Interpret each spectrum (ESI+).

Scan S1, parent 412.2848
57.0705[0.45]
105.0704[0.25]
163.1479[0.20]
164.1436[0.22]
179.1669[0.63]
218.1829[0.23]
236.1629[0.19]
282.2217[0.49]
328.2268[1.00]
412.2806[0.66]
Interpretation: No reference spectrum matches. Formula: undetermined. Small ions: 164.1436 C11H18N+, 105.0704 C8H9+, 57.0705 C4H9+. RT 5.4 min.

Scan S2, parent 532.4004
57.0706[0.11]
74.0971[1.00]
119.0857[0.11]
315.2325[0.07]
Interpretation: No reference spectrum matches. Tentative formulas, best first: C32H54NO5+ (score 0.65, explains 70%). Under C32H54NO5+: main product ions: 315.2325 C21H31O2+, 119.0857 C9H11+, 57.0706 C4H9+. RT 5.5 min.

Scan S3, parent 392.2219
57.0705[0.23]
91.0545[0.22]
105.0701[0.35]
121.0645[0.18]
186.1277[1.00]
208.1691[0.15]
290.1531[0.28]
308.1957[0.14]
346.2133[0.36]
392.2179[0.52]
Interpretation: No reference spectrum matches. Formula: undetermined. Small ions: 105.0701 C8H9+, 91.0545 C7H7+, 57.0705 C4H9+. Commonly read as 91.0545 (benzyl or tropylium), though other structures fit. RT 5.3 min.

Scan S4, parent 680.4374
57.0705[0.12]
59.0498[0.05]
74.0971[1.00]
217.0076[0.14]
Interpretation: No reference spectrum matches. Tentative formulas, best first: C37H62NO10+ (score 0.47, explains 77%). Small ions: 74.0971 C4H12N+, 57.0705 C4H9+. RT 5.5 min.

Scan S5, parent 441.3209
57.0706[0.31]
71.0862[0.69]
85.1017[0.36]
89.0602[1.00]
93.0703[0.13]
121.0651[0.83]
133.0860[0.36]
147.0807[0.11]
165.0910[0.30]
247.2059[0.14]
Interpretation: Tentatively CCCCCCC(C)(C)c1ccc(OCCOCCOCCOCCOCCO)cc1 or a related isomer (C25H44O6, [M+H]+). (p = 0.51). RT 5.2 min.
Assigned peaks: 57.0706 = C4H9+ | 71.0862 = C5H11+ | 85.1017 = C6H13+ | 93.0703 = C7H9+ | 121.0651 = C8H9O+ | 147.0807 = C10H11O+ | 165.0910 = C10H13O2+ | 247.2059 = C17H27O+
Possible structures for C25H44O6 [M+H]+ (probability): CCCCCCC(C)(C)c1ccc(OCCOCCOCCOCCOCCO)cc1, p=18% | CCCCCCCCCc1ccc(OCCOCCOCCOCCOCCO)cc1, p=13% | something else, p=69%

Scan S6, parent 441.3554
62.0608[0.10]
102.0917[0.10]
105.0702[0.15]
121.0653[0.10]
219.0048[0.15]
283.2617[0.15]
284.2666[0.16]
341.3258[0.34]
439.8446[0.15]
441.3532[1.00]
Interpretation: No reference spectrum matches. Formula: undetermined. Small ions: 121.0653 C8H9O+, 105.0702 C8H9+, 102.0917 C5H12NO+. RT 5.4 min.

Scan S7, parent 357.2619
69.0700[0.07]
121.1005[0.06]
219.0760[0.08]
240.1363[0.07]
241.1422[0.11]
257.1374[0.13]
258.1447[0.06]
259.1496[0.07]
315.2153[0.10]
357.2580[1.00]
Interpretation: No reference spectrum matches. Formula: undetermined. Losses from the precursor: C3H6 to 315.2153. Small ions: 69.0700 C5H9+. RT 5.6 min.

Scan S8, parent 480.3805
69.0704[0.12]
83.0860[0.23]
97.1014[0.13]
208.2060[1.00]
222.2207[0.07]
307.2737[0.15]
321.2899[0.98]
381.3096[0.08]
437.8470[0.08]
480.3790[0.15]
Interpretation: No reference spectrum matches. Formula: undetermined. Small ions: 97.1014 C7H13+, 83.0860 C6H11+, 69.0704 C5H9+. RT 5.5 min.

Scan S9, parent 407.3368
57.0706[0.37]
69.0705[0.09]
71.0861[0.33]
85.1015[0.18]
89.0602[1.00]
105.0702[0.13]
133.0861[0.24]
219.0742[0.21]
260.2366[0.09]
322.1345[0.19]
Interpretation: Likely Laureth-5, CCCCCCCCCCCCOCCOCCOCCOCCOCCO or a close isomer (C22H46O6, [M+H]+). (p = 0.85). RT 5.3 min.
Assigned peaks: 57.0706 = C4H9+ | 69.0705 = C5H9+ | 71.0861 = C5H11+ | 85.1015 = C6H13+ | 105.0702 = C8H9+
Possible structures for C22H46O6 [M+H]+ (probability): Laureth-5, CCCCCCCCCCCCOCCOCCOCCOCCOCCO, p=85% | something else, p=15%

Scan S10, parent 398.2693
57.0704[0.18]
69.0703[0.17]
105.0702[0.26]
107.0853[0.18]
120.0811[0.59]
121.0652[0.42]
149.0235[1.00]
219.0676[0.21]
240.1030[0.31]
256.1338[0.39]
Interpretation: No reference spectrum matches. Tentative formulas, best first: C25H36NO3+ (score 0.83, explains 71%). Top candidate: [M+H]+ of C25H35NO3. Under C25H36NO3+: main product ions: 256.1338 C16H18NO2+, 240.1030 C15H14NO2+, 149.0235 C8H5O3+, 121.0652 C8H9O+, 120.0811 C8H10N+, 107.0853 C8H11+, 105.0702 C8H9+, 69.0703 C5H9+, 57.0704 C4H9+. RT 5.4 min.

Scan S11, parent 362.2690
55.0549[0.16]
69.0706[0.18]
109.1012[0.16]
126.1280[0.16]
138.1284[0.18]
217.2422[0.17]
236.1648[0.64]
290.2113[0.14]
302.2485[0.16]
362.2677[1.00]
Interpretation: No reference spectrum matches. Tentative formulas, best first: C22H36NO3+ (score 0.92, explains 57%). Under C22H36NO3+: fragment formulas: 302.2485 C20H32NO+, 290.2113 C18H28NO2+, 236.1648 C14H22NO2+, 138.1284 C9H16N+, 126.1280 C8H16N+, 109.1012 C8H13+, 69.0706 C5H9+, 55.0549 C4H7+. Losses from the precursor: C2H4O2 to 302.2485. RT 5.6 min.

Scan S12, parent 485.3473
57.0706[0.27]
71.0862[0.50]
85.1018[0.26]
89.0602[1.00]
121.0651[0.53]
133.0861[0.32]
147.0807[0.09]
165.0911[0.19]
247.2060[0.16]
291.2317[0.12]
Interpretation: Tentatively CCCCCCCCCc1ccc(OCCOCCOCCOCCOCCOCCO)cc1 or a related isomer (C27H48O7, [M+H]+). (p = 0.53). RT 5.2 min.
Assigned peaks: 57.0706 = C4H9+ | 71.0862 = C5H11+ | 85.1018 = C6H13+ | 121.0651 = C8H9O+ | 147.0807 = C10H11O+ | 165.0911 = C10H13O2+ | 247.2060 = C17H27O+ | 291.2317 = C19H31O2+
Possible structures for C27H48O7 [M+H]+ (probability): CCCCCCCCCc1ccc(OCCOCCOCCOCCOCCOCCO)cc1, p=32% | CCCCCCC(C)(C)c1ccc(OCCOCCOCCOCCOCCOCCO)cc1, p=12% | CCC(C)CCC(CC)c1ccc(OCCOCCOCCOCCOCCOCCO)cc1, p=4% | something else, p=52%

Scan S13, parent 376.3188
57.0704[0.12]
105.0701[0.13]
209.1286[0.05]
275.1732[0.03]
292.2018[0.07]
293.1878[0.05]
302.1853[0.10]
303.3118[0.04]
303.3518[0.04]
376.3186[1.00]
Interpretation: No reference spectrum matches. Formula: undetermined. Small ions: 105.0701 C8H9+, 57.0704 C4H9+. RT 5.4 min.

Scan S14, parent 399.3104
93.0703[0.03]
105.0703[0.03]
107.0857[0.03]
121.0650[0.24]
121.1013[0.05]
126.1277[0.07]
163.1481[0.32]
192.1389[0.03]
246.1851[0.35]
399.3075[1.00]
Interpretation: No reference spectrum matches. Formula: undetermined. Small ions: 163.1481 C12H19+, 126.1277 C8H16N+, 121.1013 C9H13+, 121.0650 C8H9O+, 107.0857 C8H11+, 105.0703 C8H9+, 93.0703 C7H9+. RT 5.4 min.

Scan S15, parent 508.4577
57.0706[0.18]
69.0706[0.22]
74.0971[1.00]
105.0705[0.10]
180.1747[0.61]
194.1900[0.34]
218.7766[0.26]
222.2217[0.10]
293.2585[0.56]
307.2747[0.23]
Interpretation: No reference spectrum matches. Formula: undetermined. Small ions: 105.0705 C8H9+, 74.0971 C4H12N+. RT 5.5 min.

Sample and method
Organism: Staphylococcus
Mass spectrometer: Q Exactive HF
Preparation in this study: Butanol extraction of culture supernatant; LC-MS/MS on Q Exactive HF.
Run details: medium: BHI
Project: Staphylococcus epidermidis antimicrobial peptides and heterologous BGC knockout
